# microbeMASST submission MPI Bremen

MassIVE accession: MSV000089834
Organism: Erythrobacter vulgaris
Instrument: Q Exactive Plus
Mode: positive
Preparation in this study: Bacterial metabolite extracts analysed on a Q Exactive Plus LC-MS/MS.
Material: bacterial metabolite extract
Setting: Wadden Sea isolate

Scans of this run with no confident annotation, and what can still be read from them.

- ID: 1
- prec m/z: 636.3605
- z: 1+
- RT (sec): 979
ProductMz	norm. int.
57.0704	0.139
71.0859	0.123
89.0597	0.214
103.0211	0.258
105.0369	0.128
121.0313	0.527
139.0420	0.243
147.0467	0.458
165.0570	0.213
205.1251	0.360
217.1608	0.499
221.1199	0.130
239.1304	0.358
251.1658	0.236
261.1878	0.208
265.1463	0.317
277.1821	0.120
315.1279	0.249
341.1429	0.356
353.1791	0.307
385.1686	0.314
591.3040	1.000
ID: Losses from the precursor: C2H7N to 591.3040. Fragments with one fitting formula: 89.0597 C4H9O2+, 71.0859 C5H11+, 57.0704 C4H9+. Commonly read as 89.0597 (polyethylene glycol unit), though other structures fit. Formula: undetermined. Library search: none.

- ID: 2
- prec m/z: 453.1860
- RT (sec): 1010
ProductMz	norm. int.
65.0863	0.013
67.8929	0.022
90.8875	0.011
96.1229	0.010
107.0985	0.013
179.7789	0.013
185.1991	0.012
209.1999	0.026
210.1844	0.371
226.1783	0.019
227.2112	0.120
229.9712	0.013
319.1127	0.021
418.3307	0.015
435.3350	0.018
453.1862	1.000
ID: Ion formula C24H30NaO7+; adduct and structure open. Another ion of the same compound would help confirm this.

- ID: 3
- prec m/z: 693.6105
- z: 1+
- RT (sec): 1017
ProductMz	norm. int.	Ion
70.0655	0.308	C4H8N+
115.0864	1.000	C5H11N2O+
116.0704	0.079	C5H10NO2+
133.0965	0.046	C5H13N2O2+
159.0756	0.035
265.2508	0.037
333.3254	0.027
361.3196	0.101	C23H41N2O+
379.3300	0.206	C23H43N2O2+
380.3142	0.121	C23H42NO3+
397.3401	0.099	C23H45N2O3+
411.3557	0.033
415.3519	0.024
ID: Ion C42H81N2O5+, likely [M+H]+ of C42H80N2O5; structure open. Class: Carboxylic acids and derivatives.
Candidates for C42H80N2O5 [M+H]+, with the chance of each: 0.24 CCCCCCCCCCCCCCCC(CC(=O)NC(CCCN)C(=O)O)OC(=O)CCCCCCCCCC1CC1CCCCCC | 0.03 CCCCCCCCCC=CCCCCCCCC(=O)OC(CCCCCCCCC)CCCCCCCC(=O)NC(CCCN)C(=O)O | 0.03 CCCCCCCCC=CCCCCCCCCC(=O)OC(CCCCCCCCCCCCCCC)CC(=O)NC(CCCN)C(=O)O (in silico) | 0.70 none of these

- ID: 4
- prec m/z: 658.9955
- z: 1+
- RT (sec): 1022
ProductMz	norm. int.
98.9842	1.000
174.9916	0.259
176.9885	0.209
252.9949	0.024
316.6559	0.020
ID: Formula candidates: C27H17O16P2+ (89% of fragment height). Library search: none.

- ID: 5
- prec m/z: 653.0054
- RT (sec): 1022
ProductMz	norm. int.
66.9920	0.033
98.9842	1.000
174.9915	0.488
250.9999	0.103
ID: Tentative composition C18H37Cl6O8P2+.
Candidates for C9H18Cl3O4P [2M+H]+, with the chance of each: 0.12 Tris(1-chloro-2-propyl)phosphate, CC(CCl)OP(=O)(OC(C)CCl)OC(C)CCl | 0.08 Tris(3-chloropropyl) phosphate, O=P(OCCCCl)(OCCCCl)OCCCCl | 0.08 Tris(2-chloropropyl) phosphate, CC(Cl)COP(=O)(OCC(C)Cl)OCC(C)Cl | 0.04 bis(1-chloropropan-2-yl) 2-chloropropyl phosphate, CC(Cl)COP(=O)(OC(C)CCl)OC(C)CCl | 0.68 none of these

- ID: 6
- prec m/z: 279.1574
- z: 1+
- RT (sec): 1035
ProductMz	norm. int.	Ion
57.0704	0.028
59.0496	0.049	C3H7O+
67.8904	0.028
87.0441	0.037
135.1161	0.025
142.1355	0.021
149.0227	1.000	C8H5O3+ (C8H18O lost)
251.8369	0.022
279.1549	0.025
ID: Likely Dibutyl phthalate, CCCCOC(=O)c1ccccc1C(=O)OCCCC or a close isomer (C16H22O4, [M+H]+).
Candidates for C16H22O4 [M+H]+, with the chance of each: 0.79 Dibutyl phthalate, CCCCOC(=O)c1ccccc1C(=O)OCCCC | 0.07 Diisobutyl phthalate, CC(C)COC(=O)c1ccccc1C(=O)OCC(C)C | 0.03 MEHP, CCCCC(CC)COC(=O)c1ccccc1C(=O)O | 0.11 none of these

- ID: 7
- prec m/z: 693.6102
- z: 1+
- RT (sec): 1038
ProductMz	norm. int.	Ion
70.0655	0.331	C4H8N+
115.0864	1.000	C5H11N2O+
116.0704	0.086	C5H10NO2+
133.0966	0.046	C5H13N2O2+
159.0759	0.023
265.2513	0.041	C18H33O+
333.3254	0.020
361.3204	0.086	C23H41N2O+
379.3303	0.208	C23H43N2O2+
380.3142	0.112	C23H42NO3+
397.3405	0.103	C23H45N2O3+
411.3563	0.035
ID: Ion C42H81N2O5+, likely [M+H]+ of C42H80N2O5; structure open.
Candidates for C42H80N2O5 [M+H]+, with the chance of each: 0.24 CCCCCCCCCCCCCCCC(CC(=O)NC(CCCN)C(=O)O)OC(=O)CCCCCCCCCC1CC1CCCCCC | 0.03 CCCCCCCCCC=CCCCCCCCC(=O)OC(CCCCCCCCC)CCCCCCCC(=O)NC(CCCN)C(=O)O | 0.03 CCCCCCCCC=CCCCCCCCCC(=O)OC(CCCCCCCCCCCCCCC)CC(=O)NC(CCCN)C(=O)O (in silico) | 0.70 none of these

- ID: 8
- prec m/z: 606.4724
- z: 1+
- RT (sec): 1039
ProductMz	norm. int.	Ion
81.0701	0.032
83.0857	0.030
95.0858	0.031
97.1014	0.028
109.1012	0.042	C8H13+
124.0060	0.225	C2H6NO3S+
252.2674	0.025
334.2395	1.000	C17H36NO3S+
352.2500	0.384	C17H38NO4S+
376.2497	0.022
570.4528	0.113	C33H64NO4S+ (2 H2O lost)
588.4629	0.041	C33H66NO5S+ (H2O lost)
ID: Ion C33H68NO6S+, likely [M+H]+ of C33H67NO6S; structure open.
Candidates for C33H67NO6S [M+H]+, with the chance of each: 0.07 CC(C)CCCCCCCCCCCC(O)C(=O)NC(CS(=O)(=O)O)C(O)CCCCCCCCCCCC(C)C (in silico) | 0.04 CCCCCCCCCCCCCCC(O)C(=O)NC(CS(=O)(=O)O)C(O)CCCCCCCCCCCCCC | 0.89 none of these

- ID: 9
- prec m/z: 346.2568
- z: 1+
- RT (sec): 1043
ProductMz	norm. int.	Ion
54.9238	0.025
66.9570	0.054
66.9606	0.057
73.0287	1.000	C3H5O2+
270.2436	0.032
346.2581	0.196	precursor
ID: Tentative composition C18H36NO5+.

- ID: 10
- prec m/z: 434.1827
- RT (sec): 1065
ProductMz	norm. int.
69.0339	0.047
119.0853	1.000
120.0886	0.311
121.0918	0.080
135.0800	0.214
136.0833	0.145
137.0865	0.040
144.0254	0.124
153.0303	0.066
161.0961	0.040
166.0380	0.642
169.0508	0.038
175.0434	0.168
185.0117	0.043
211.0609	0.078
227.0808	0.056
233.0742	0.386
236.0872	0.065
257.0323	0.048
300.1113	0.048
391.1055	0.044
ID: Fragments with one fitting formula: 135.0800 C9H11O+, 119.0853 C9H11+. Formula: undetermined. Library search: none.

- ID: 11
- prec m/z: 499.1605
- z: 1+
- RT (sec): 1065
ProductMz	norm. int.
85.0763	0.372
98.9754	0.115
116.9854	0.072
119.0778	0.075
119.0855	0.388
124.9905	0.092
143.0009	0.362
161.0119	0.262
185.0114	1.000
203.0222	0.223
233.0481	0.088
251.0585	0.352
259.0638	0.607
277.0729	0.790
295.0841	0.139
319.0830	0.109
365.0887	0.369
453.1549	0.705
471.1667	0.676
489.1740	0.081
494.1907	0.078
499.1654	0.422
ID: Losses from the precursor: CO to 471.1667. Fragments with one fitting formula: 119.0855 C9H11+, 85.0763 C4H9N2+. Formula candidates: C26H28ClN2O6+ (84% of fragment height). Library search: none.

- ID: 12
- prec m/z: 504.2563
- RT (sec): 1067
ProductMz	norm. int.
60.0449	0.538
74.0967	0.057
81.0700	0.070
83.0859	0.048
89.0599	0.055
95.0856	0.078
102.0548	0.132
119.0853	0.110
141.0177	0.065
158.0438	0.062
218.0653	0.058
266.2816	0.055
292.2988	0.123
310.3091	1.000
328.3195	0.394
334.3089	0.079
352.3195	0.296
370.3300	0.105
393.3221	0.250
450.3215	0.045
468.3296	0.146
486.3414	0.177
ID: Fragments with one fitting formula: 119.0853 C9H11+, 102.0548 C4H8NO2+, 95.0856 C7H11+, 89.0599 C4H9O2+, 81.0700 C6H9+, 74.0967 C4H12N+, 60.0449 C2H6NO+. Formula: undetermined. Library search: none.

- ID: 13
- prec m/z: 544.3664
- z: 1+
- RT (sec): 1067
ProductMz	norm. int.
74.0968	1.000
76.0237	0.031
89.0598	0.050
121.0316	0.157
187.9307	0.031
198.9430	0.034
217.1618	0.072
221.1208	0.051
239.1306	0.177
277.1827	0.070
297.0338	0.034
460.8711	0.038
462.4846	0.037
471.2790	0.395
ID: Fragments with one fitting formula: 89.0598 C4H9O2+, 74.0968 C4H12N+. Formula: undetermined. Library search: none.

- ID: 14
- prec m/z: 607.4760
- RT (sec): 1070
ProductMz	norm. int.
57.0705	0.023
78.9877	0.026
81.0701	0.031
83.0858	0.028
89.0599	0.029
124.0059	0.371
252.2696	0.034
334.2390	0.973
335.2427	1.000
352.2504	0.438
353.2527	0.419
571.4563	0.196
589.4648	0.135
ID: Ion C33H68NO6S+, likely [M+H]+ of C33H67NO6S; structure open. Class: Fatty Acyls. The selected precursor is its M+1 isotope peak.

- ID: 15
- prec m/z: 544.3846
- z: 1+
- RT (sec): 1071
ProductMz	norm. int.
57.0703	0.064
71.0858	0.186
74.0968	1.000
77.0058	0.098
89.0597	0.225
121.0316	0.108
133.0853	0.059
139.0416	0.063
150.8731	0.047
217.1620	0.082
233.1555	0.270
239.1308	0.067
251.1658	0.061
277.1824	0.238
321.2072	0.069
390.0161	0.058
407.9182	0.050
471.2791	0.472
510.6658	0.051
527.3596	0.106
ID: Losses from the precursor: NH3 to 527.3596. Fragments with one fitting formula: 89.0597 C4H9O2+, 74.0968 C4H12N+, 71.0858 C5H11+, 57.0703 C4H9+. Commonly read as 89.0597 (polyethylene glycol unit), though other structures fit. Formula: undetermined. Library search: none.

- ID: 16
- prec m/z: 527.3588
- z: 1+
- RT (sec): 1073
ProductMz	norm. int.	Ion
55.0547	0.081	C4H7+
57.0705	0.953	C4H9+
67.9008	0.086
69.0703	0.106	C5H9+
71.0859	0.902	C5H11+
77.0059	0.681	C2H5OS+
83.0857	0.074	C6H11+
89.0599	1.000	C4H9O2+
101.0963	0.106	C6H13O+
111.1170	0.089	C8H15+
121.0315	0.617	C4H9O2S+
133.0855	0.280	C6H13O3+
145.1217	0.081	C8H17O2+
189.1304	0.103	C10H21OS+
233.1558	0.670	C12H25O2S+
251.1681	0.082	C12H27O3S+
277.1827	0.273	C14H29O3S+
295.1927	0.118	C14H31O4S+
321.2093	0.077	C16H33O4S+
504.8816	0.055
ID: Tentative composition C26H55O8S+.
Candidates for C26H54O8S [M+H]+, with the chance of each: 0.15 CCCCCCCCS(=O)CCOCCOCCOCCOCCOCCOCCOCCCC (in silico) | 0.85 none of these

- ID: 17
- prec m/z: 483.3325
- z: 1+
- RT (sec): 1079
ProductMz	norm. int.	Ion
55.0549	0.139	C4H7+
57.0704	0.943	C4H9+
69.0702	0.218	C5H9+
71.0859	0.953	C5H11+
77.0059	0.778	C2H5OS+
89.0599	1.000
101.0960	0.232	C6H13O+
111.1167	0.154	C8H15+
121.0317	0.661	C4H9O2S+
133.0854	0.244
145.1215	0.146	C8H17O2+
151.0956	0.065	C6H15O4+
189.1302	0.078	C10H21OS+
233.1562	0.612	C12H25O2S+
251.1672	0.151	C12H27O3S+
277.1813	0.306
295.1935	0.170	C14H31O4S+ (C10H20O3 lost)
321.2082	0.081	C16H33O4S+ (C8H18O3 lost)
383.2439	0.060
427.2711	0.060	C20H43O7S+ (C4H8 lost)
465.1288	0.082
483.3318	0.170	precursor
ID: Tentative composition C24H51O7S+.

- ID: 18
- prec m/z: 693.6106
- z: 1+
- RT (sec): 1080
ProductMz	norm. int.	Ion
70.0655	0.315	C4H8N+
97.1012	0.022
115.0864	1.000	C5H11N2O+
116.0704	0.078	C5H10NO2+
133.0965	0.028
141.0653	0.022
159.0757	0.024
265.2508	0.037
333.3257	0.024
361.3195	0.092	C23H41N2O+
379.3304	0.188	C23H43N2O2+
380.3141	0.115	C23H42NO3+
397.3404	0.111	C23H45N2O3+
411.3557	0.030
ID: Ion C42H81N2O5+, likely [M+H]+ of C42H80N2O5; structure open.
Candidates for C42H80N2O5 [M+H]+, with the chance of each: 0.24 CCCCCCCCCCCCCCCC(CC(=O)NC(CCCN)C(=O)O)OC(=O)CCCCCCCCCC1CC1CCCCCC | 0.03 CCCCCCCCCC=CCCCCCCCC(=O)OC(CCCCCCCCC)CCCCCCCC(=O)NC(CCCN)C(=O)O | 0.03 CCCCCCCCC=CCCCCCCCCC(=O)OC(CCCCCCCCCCCCCCC)CC(=O)NC(CCCN)C(=O)O (in silico) | 0.70 none of these

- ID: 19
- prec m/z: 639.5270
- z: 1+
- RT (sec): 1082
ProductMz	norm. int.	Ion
70.0655	0.191	C4H8N+
115.0864	1.000	C5H11N2O+
116.0704	0.065	C5H10NO2+
141.0649	0.020
159.0765	0.031
333.2891	0.078	C21H37N2O+
351.2996	0.127	C21H39N2O2+
352.2808	0.092
363.2981	0.030
369.3092	0.060	C21H41N2O3+
ID: Ion C37H71N2O6+, likely [M+H]+ of C37H70N2O6; structure open.

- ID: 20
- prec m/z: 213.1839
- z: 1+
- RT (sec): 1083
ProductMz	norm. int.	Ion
57.0341	0.042	C3H5O+ (C10H20O lost)
57.0705	0.529	C4H9+ (C9H16O2 lost)
66.8805	0.130
67.0546	0.120	C5H7+ (C8H18O2 lost)
69.0702	0.189	C5H9+ (C8H16O2 lost)
71.0496	0.193	C4H7O+ (C9H18O lost)
81.0701	0.460	C6H9+ (C7H16O2 lost)
83.0857	0.138	C6H11+ (C7H14O2 lost)
85.0650	1.000	C5H9O+ (C8H16O lost)
93.0700	0.085	C7H9+ (C6H16O2 lost)
95.0856	0.708	C7H11+ (C6H14O2 lost)
97.1012	0.132	C7H13+ (C6H12O2 lost)
99.0805	0.100	C6H11O+ (C7H14O lost)
107.0856	0.145	C8H11+ (C5H14O2 lost)
109.1011	0.177	C8H13+ (C5H12O2 lost)
113.0959	0.219	C7H13O+ (C6H12O lost)
121.1008	0.272
135.1164	0.186	C10H15+ (C3H10O2 lost)
137.1322	0.180	C10H17+ (C3H8O2 lost)
177.1631	0.304	C13H21+ (2 H2O lost)
195.1737	0.335	C13H23O+ (H2O lost)
213.1841	0.900	precursor
ID: Ion C13H25O2+, likely [M+H]+ of C13H24O2; structure open.

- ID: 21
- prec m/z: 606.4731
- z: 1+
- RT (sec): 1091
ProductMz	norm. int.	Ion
57.0704	0.020
69.0702	0.022
81.0700	0.032
83.0858	0.028
95.0857	0.035
97.1014	0.027
109.1012	0.045	C8H13+
123.1163	0.025
124.0060	0.237	C2H6NO3S+
252.2676	0.029
334.2395	1.000	C17H36NO3S+
352.2501	0.406	C17H38NO4S+
376.2490	0.021
570.4526	0.115	C33H64NO4S+ (2 H2O lost)
588.4637	0.048	C33H66NO5S+ (H2O lost)
ID: Ion C33H68NO6S+, likely [M+H]+ of C33H67NO6S; structure open. Class: Fatty Acyls.
Candidates for C33H67NO6S [M+H]+, with the chance of each: 0.07 CC(C)CCCCCCCCCCCC(O)C(=O)NC(CS(=O)(=O)O)C(O)CCCCCCCCCCCC(C)C (in silico) | 0.04 CCCCCCCCCCCCCCC(O)C(=O)NC(CS(=O)(=O)O)C(O)CCCCCCCCCCCCCC | 0.89 none of these

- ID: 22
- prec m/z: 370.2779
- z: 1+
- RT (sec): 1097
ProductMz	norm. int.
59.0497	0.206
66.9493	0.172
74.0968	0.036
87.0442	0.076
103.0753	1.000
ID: Fragments with one fitting formula: 103.0753 C5H11O2+, 87.0442 C4H7O2+, 59.0497 C3H7O+. Formula: undetermined. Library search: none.
